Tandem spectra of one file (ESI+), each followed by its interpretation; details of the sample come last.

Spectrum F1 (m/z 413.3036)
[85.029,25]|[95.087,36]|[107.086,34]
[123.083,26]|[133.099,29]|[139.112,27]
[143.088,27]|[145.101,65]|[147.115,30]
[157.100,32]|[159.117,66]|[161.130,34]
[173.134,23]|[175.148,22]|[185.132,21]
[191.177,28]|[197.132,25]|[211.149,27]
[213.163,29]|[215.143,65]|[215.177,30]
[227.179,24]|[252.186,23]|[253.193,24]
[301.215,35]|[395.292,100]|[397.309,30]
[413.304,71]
Composition C27H41O3+; not identified further. RT = 2.5 min

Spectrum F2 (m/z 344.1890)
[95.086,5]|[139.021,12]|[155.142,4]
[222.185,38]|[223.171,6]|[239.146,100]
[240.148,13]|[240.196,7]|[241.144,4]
Best ion formula, uncertain: C17H30NO4S+. Confidence 0.57. RT = 2.5 min.
Peak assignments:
241.144 C13H21O4+
240.196 C14H26NO2+
239.146 C14H23OS+
222.185 C14H24NO+
155.142 C10H19O+
139.021 C7H7OS+
95.086 C7H11+

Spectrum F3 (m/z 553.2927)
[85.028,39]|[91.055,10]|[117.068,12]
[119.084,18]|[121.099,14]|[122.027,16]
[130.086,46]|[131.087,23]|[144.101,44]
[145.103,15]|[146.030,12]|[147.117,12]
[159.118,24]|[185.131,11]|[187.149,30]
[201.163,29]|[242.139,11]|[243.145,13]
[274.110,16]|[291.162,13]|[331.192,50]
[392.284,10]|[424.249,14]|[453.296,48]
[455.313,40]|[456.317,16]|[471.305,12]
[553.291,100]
Losses from the precursor: C5H7NO3 to 424.249. Small ions: 159.118 C12H15+, 147.117 C11H15+, 130.086 C6H12NO2+, 91.055 C7H7+, 85.028 C4H5O2+. Often a marker: 91.055 (benzyl or tropylium); isomers are possible. RT = 2.5 min

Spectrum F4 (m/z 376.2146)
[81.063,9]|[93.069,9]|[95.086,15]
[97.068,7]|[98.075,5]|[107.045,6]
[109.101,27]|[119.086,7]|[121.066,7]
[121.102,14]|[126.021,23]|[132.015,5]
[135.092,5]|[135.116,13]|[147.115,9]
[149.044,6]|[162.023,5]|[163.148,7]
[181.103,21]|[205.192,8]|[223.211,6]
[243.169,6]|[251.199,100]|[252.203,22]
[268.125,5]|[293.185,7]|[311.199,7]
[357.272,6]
Best ion formula, uncertain: C18H34NO5S+. A better scan would help confirm this. Confidence 0.78. RT = 2.6 min.
Peak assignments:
251.199 C16H27O2+
163.148 C12H19+
162.023 C5H8NO3S+
149.044 C5H9O5+
135.116 C10H15+
119.086 C9H11+
109.101 C8H13+
95.086 C7H11+
93.069 C7H9+

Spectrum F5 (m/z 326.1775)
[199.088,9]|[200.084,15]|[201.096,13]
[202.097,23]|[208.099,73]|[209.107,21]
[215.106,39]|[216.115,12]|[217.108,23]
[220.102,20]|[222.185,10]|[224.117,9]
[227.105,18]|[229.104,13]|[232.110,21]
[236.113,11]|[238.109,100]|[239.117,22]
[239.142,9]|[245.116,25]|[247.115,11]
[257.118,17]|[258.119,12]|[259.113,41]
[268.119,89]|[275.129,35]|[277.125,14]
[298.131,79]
Reads as calcium adduct ion (CaC11H32N3O3S+). Confidence 0.56. RT = 2.6 min

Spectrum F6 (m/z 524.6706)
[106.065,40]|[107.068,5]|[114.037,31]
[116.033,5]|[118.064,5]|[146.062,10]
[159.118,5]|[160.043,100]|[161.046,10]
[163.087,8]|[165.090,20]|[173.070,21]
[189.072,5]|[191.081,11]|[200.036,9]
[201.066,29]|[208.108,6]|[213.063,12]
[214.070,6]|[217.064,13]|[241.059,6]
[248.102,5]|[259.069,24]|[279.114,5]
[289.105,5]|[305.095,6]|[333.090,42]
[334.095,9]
Small ions: 116.033 C4H6NO3+, 106.065 C7H8N+. RT = 2.6 min

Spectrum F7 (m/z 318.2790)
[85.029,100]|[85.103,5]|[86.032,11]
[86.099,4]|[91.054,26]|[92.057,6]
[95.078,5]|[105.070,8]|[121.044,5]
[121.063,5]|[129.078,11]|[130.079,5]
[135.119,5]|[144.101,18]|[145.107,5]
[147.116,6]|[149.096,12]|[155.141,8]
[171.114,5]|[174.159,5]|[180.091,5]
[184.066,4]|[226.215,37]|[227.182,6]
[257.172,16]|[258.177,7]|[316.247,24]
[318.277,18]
Best ion formula, uncertain: C21H36NO+. Some main peaks are unassigned, so the spectrum may be mixed. RT = 2.6 min

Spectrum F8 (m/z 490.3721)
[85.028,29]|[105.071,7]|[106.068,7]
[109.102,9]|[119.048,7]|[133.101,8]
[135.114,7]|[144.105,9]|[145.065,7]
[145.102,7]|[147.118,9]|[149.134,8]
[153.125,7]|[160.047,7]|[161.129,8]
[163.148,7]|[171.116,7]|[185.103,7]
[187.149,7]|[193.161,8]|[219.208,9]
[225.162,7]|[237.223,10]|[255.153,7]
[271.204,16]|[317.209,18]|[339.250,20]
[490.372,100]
Best ion formula, uncertain: C26H52NO7+. A better scan would help confirm this. RT = 2.6 min

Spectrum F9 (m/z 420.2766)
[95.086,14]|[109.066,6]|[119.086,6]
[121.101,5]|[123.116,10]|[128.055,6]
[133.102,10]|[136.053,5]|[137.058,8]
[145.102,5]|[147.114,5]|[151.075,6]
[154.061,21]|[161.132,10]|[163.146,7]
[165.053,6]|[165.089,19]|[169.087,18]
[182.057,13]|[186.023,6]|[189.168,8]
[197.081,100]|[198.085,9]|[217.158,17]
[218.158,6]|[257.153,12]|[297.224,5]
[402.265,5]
Small ions: 161.132 C12H17+, 154.061 C6H8N3O2+, 145.102 C11H13+, 119.086 C9H11+, 95.086 C7H11+. RT = 2.6 min

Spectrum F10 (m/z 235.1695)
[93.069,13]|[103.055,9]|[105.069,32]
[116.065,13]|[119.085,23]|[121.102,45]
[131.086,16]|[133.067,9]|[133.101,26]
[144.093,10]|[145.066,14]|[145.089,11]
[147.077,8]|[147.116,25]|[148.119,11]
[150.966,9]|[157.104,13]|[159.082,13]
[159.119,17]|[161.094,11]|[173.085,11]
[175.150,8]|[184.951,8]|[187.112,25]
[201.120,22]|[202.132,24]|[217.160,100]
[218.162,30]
C15H23O2+; most likely C15H22O2 as [M+H]+. No structure assigned. Confidence 0.74. RT = 2.7 min.
Peak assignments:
217.160 C15H21O+ loss of H2O
187.112 C13H15O+ loss of C2H8O
147.116 C11H15+ loss of C4H8O2
133.101 C10H13+
131.086 C10H11+
121.102 C9H13+
119.085 C9H11+
105.069 C8H9+
93.069 C7H9+

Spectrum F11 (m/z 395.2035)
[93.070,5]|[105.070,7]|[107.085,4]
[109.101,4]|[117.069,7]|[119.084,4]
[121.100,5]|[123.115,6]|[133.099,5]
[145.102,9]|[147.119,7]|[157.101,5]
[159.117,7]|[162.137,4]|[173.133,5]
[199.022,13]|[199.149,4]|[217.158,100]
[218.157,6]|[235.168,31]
C19H32NaO7+; most likely C19H32O7 as [M+Na]+. No structure assigned. This ion alone may not settle the call. Confidence 0.70. RT = 2.7 min.
Peak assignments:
235.168 C15H23O2+
217.158 C15H21O+
199.149 C15H19+
173.133 C13H17+
159.117 C12H15+
157.101 C12H13+
109.101 C8H13+
107.085 C8H11+
105.070 C8H9+
93.070 C7H9+

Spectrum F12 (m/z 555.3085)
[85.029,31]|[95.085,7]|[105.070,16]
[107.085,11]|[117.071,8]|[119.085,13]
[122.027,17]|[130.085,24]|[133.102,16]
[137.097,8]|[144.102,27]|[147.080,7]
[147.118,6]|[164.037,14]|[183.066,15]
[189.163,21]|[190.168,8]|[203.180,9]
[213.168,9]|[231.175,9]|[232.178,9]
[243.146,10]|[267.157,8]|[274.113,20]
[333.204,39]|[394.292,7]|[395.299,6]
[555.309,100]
Best ion formula, uncertain: C28H47N2O7S+. A better scan would help confirm this. Confidence 0.77. RT = 2.7 min.
Peak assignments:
555.309 C28H47N2O7S+ precursor
274.113 C15H18N2OS+•
231.175 C16H23O+
203.180 C15H23+
189.163 C14H21+
183.066 C9H11O4+
164.037 C5H10NO3S+
147.080 C10H11O+
144.102 C7H14NO2+
133.102 C10H13+
130.085 C6H12NO2+
122.027 C3H8NO2S+
119.085 C9H11+
107.085 C8H11+
105.070 C8H9+
95.085 C7H11+
85.029 C4H5O2+

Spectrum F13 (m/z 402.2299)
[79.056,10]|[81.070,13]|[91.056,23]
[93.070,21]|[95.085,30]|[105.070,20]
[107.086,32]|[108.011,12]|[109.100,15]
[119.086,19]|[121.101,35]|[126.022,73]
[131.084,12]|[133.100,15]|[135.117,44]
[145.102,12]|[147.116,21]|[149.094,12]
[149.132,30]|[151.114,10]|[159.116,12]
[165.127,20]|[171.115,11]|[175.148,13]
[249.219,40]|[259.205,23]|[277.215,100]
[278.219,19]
A weak lead: FA 18:3;O amide of taurine, C20H35NO5S, [M+H]+. Confidence 0.60. RT = 2.7 min.
Peak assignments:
277.215 C18H29O2+
259.205 C18H27O+
175.148 C13H19+
165.127 C11H17O+
159.116 C12H15+
149.132 C11H17+
147.116 C11H15+
145.102 C11H13+
135.117 C10H15+
126.022 C2H8NO3S+
121.101 C9H13+
119.086 C9H11+
109.100 C8H13+
108.011 C2H6NO2S+
107.086 C8H11+
105.070 C8H9+
95.085 C7H11+
93.070 C7H9+
81.070 C6H9+

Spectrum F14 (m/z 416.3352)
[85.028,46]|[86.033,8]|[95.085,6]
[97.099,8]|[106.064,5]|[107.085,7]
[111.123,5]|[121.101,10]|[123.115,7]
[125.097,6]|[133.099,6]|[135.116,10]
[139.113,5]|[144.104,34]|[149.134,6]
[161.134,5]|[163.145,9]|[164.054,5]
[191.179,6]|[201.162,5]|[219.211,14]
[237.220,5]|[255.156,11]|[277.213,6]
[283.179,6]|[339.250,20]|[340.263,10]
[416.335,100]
Best ion formula, uncertain: C23H46NO5+. RT = 2.7 min

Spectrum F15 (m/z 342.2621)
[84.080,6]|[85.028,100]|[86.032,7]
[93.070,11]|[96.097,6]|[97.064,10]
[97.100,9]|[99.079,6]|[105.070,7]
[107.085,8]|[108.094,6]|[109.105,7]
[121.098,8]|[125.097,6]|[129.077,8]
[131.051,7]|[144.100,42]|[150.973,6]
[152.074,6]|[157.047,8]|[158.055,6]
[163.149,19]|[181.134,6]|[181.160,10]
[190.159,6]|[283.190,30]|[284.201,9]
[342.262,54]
Composition C19H36NO4+; not identified further. A better scan would help confirm this. Confidence 0.96. RT = 2.8 min.
Peak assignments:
342.262 C19H36NO4+ precursor
283.190 C16H27O4+ loss of C3H9N
163.149 C12H19+
125.097 C8H13O+
107.085 C8H11+
105.070 C8H9+
97.064 C6H9O+
93.070 C7H9+
85.028 C4H5O2+

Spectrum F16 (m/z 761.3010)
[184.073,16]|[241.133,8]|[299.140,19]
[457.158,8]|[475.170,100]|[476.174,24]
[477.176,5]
[M+H]+ of C39H44N4O12; a weak lead is C=CC1=C(C)C(=Cc2[nH]c(Cc3[nH]c(C=C4NC(=O)C(C)=C4C=C)c(C)c3CCC(=O)O)c(CCC(=O)OC3C(O)OC(C(=O)O)C(O)C3O)c2C)NC1=O or something close to it. Likely class: Tetrapyrroles and derivatives. Confidence 0.52. RT = 2.8 min.
Candidates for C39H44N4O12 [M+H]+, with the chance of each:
Bilirubin glucuronide, C=CC1=C(C)C(=Cc2[nH]c(Cc3[nH]c(C=C4NC(=O)C(C)=C4C=C)c(C)c3CCC(=O)O)c(CCC(=O)OC3OC(C(=O)O)C(O)C(O)C3O)c2C)NC1=O, p=0.22
mono(glucosyluronic acid)bilirubin, C=CC1=C(C)C(=Cc2[nH]c(Cc3[nH]c(C=C4NC(=O)C(C)=C4C=C)c(C)c3CCC(=O)OC3OC(C(=O)O)C(O)C(O)C3O)c(CCC(=O)O)c2C)NC1=O, p=0.13
C=CC1=C(C)C(=Cc2[nH]c(Cc3[nH]c(C=C4NC(=O)C(C)=C4C=C)c(C)c3CCC(=O)O)c(CCC(=O)OC3C(O)OC(C(=O)O)C(O)C3O)c2C)NC1=O, p=0.12
C=CC1=C(C)C(=Cc2[nH]c(Cc3[nH]c(C=C4NC(=O)C(C)=C4C=C)c(C)c3CCC(=O)OC3C(O)C(O)OC(C(=O)O)C3O)c(CCC(=O)O)c2C)NC1=O, p=0.04
C=CC1=C(C)C(=Cc2[nH]c(Cc3[nH]c(C=C4NC(=O)C(C)=C4C=C)c(C)c3CCC(=O)O)c(CCC(=O)OC3C(O)C(O)OC(C(=O)O)C3O)c2C)NC1=O, p=0.03
none of these, p=0.46
Peak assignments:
475.170 C23H27N2O9+
299.140 C17H19N2O3+
241.133 C15H17N2O+

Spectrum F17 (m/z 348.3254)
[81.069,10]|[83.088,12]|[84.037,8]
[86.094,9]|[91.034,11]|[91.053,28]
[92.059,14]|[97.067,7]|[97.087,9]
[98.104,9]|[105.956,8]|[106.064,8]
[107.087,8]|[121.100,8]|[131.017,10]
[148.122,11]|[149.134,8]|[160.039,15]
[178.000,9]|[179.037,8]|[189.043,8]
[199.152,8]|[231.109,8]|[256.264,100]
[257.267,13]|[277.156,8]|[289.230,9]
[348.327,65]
Best ion formula, uncertain: C23H42NO+. Confidence 0.87. RT = 2.8 min.
Peak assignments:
348.327 C23H42NO+ precursor
256.264 C16H34NO+ loss of C7H8
106.064 C7H8N+
91.053 C7H7+
81.069 C6H9+

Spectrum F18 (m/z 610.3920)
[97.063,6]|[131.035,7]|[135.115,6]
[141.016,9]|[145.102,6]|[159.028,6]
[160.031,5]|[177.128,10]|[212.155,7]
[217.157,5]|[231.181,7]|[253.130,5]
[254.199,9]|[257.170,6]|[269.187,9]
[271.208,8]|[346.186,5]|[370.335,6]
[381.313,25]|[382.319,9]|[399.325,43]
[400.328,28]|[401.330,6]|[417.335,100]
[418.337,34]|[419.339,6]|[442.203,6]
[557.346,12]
Best ion formula, uncertain: C33H56NO9+. A better scan would help confirm this. Confidence 0.79. RT = 2.9 min.
Peak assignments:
557.346 C33H49O7+ loss of 2 H2O + NH3
417.335 C27H45O3+
399.325 C27H43O2+
381.313 C27H41O+
346.186 C16H28NO7+
177.128 C12H17O+
159.028 C6H7O5+
145.102 C11H13+

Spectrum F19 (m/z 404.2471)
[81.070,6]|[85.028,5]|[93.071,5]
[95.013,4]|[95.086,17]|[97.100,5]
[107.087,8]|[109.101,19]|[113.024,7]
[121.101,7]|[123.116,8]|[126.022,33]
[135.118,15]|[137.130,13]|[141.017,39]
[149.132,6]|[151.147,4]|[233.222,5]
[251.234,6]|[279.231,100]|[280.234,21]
A weak lead: FA 18:2;O amide of taurine, C20H37NO5S, [M+H]+. A better scan would help confirm this. Confidence 0.55. RT = 2.9 min.
Peak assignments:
279.231 C18H31O2+
149.132 C11H17+
141.017 C6H5O4+
135.118 C10H15+
126.022 C2H8NO3S+
123.116 C9H15+
121.101 C9H13+
113.024 C5H5O3+
109.101 C8H13+
97.100 C7H13+
95.086 C7H11+
95.013 C5H3O2+
93.071 C7H9+
85.028 C4H5O2+
81.070 C6H9+

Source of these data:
Organism: Mus musculus
Instrument: impact
Study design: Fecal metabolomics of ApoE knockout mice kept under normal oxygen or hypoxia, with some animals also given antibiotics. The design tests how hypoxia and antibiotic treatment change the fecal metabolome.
Material: feces
Genotype: ApoE knockout
Title: ApoE-Knockout Mice Hypoxia Antibiotics
